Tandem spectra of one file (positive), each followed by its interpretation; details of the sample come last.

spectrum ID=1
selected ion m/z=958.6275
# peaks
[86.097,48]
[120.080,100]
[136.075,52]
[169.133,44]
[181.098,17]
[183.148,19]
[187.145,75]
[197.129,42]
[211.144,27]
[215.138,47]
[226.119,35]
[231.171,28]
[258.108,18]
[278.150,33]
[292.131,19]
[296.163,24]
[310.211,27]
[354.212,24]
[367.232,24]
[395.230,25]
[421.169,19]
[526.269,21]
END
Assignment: Small ions: 136.075 C8H10NO+, 120.080 C8H10N+, 86.097 C5H12N+. Often a marker: 136.075 (tyrosine immonium), 120.080 (phenylalanine immonium), 86.097 (leucine or isoleucine immonium); isomers are possible. Eluted at 5.4 min.

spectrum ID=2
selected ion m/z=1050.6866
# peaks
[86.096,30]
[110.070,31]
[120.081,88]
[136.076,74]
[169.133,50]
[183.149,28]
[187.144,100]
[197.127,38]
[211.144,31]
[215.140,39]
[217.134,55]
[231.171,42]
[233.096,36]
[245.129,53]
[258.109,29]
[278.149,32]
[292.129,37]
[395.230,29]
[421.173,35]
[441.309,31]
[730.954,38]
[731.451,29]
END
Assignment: Small ions: 169.133 C9H17N2O+, 136.076 C8H10NO+, 120.081 C8H10N+, 86.096 C5H12N+. Often a marker: 136.076 (tyrosine immonium), 120.081 (phenylalanine immonium), 86.096 (leucine or isoleucine immonium); isomers are possible. Eluted at 5.3 min.

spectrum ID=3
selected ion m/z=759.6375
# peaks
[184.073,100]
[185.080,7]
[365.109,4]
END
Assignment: C43H88N2O6P+; most likely C43H87N2O6P as [M+H]+. No structure assigned. Class: Sphingolipids. Confidence 0.95. Eluted at 8.8 min.
Annotated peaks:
m/z 184.073 C5H15NO4P+

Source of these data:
Source given for the study: food metagenome
MS platform: maXis
Run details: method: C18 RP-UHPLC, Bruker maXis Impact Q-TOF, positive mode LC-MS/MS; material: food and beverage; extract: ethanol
Data set: Global Foodomics dataset 3500
Tags: food
